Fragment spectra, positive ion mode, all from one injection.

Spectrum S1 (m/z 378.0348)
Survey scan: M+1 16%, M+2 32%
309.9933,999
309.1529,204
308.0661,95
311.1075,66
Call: Reads as inorganic or metal-containing ion. A better scan would help confirm this. Eluted at 112 s. CE 35.

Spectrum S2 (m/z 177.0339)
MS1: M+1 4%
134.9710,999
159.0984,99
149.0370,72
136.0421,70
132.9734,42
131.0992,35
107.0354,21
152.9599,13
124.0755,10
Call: Reads as inorganic or metal-containing ion. Eluted at 117 s. CE 35.

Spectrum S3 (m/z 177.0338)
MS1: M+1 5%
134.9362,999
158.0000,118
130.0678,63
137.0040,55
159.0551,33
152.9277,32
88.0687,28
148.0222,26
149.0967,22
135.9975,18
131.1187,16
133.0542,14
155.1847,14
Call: Reads as inorganic or metal-containing ion. Eluted at 115 s. CE 35.

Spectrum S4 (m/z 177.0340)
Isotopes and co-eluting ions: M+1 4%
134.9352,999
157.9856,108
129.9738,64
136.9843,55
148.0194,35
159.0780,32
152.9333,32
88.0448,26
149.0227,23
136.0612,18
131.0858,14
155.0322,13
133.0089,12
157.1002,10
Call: Reads as inorganic or metal-containing ion. A better scan would help confirm this. Eluted at 104 s. CE 35.

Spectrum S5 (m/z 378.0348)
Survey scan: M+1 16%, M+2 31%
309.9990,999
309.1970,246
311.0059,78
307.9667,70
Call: Reads as inorganic or metal-containing ion. A better scan would help confirm this. Eluted at 114 s. CE 35.

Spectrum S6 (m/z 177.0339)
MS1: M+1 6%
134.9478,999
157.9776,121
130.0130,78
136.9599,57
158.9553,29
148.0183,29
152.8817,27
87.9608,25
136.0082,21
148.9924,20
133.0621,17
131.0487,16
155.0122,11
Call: Reads as inorganic or metal-containing ion. A better scan would help confirm this. Eluted at 112 s. CE 35.

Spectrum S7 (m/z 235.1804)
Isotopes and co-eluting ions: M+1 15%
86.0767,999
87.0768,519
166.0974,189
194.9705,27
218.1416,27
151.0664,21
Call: Best ion formula, uncertain: C14H23N2O+. A better scan would help confirm this. Much of the strong signal is not assigned to this ion. Eluted at 109 s. CE 35.

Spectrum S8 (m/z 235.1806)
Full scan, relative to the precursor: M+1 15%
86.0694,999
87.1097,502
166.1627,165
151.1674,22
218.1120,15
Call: Best ion formula, uncertain: C14H23N2O+. A better scan would help confirm this. Much of the strong signal is not assigned to this ion. Eluted at 103 s. CE 35.

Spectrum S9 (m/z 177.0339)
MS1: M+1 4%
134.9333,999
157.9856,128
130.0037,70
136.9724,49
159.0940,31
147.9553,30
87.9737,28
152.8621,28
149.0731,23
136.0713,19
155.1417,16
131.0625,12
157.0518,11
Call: Reads as inorganic or metal-containing ion. A better scan would help confirm this. Eluted at 106 s. CE 35.

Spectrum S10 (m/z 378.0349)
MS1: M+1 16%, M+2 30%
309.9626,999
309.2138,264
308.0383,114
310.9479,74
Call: Reads as inorganic or metal-containing ion. A better scan would help confirm this. Eluted at 106 s. CE 35.

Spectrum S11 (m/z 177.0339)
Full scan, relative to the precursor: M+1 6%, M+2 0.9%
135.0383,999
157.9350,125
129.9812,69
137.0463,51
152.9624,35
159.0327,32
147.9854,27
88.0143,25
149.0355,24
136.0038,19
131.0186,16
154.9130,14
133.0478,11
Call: Reads as inorganic or metal-containing ion. A better scan would help confirm this. Eluted at 109 s. CE 35.

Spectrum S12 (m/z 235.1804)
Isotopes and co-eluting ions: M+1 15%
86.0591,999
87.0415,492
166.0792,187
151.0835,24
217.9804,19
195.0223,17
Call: Best ion formula, uncertain: C14H23N2O+. A better scan would help confirm this. Eluted at 107 s. CE 35.
Annotated peaks: m/z 86.0591 C4H8NO+

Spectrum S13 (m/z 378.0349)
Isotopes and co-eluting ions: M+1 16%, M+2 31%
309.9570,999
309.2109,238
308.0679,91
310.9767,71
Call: Reads as inorganic or metal-containing ion. A better scan would help confirm this. Eluted at 108 s. CE 35.

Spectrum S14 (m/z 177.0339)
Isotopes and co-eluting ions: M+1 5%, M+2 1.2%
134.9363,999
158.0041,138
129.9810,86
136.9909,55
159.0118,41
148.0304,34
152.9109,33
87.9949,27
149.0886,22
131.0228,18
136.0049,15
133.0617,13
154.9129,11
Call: Reads as inorganic or metal-containing ion. A better scan would help confirm this. Eluted at 110 s. CE 35.

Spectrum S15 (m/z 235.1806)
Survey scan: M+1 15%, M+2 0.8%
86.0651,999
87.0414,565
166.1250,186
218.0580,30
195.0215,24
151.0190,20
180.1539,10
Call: Best ion formula, uncertain: C14H23N2O+. A better scan would help confirm this. Much of the strong signal is not assigned to this ion. Eluted at 105 s. CE 35.

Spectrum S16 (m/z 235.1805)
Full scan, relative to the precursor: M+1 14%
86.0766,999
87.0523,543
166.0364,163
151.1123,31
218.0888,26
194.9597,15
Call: Best ion formula, uncertain: C14H23N2O+. A better scan would help confirm this. Much of the strong signal is not assigned to this ion. Eluted at 101 s. CE 35.

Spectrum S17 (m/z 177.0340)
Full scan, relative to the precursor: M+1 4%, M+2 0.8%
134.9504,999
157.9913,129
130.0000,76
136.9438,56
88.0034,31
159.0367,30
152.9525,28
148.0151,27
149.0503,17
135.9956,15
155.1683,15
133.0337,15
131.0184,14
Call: Reads as inorganic or metal-containing ion. A better scan would help confirm this. Eluted at 102 s. CE 35.

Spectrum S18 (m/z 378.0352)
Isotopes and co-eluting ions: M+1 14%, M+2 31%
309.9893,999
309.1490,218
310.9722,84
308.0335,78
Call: Reads as inorganic or metal-containing ion. A better scan would help confirm this. Eluted at 102 s. CE 35.

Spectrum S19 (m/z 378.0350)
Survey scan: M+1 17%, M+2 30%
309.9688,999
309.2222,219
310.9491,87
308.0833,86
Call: Reads as inorganic or metal-containing ion. Eluted at 110 s. CE 35.

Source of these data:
Listed for the study as a whole: Jatropha curcas, blank sample
Mass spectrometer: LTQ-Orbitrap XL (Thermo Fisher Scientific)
Sample metadata: tissue: fruit; isolate: KDRI2022_SE15_JC0003; organism: Jatropha curcas; dev stage: stage 3
Study: Comparison of fruit metabolites among developmental stages of Jatropha curcas
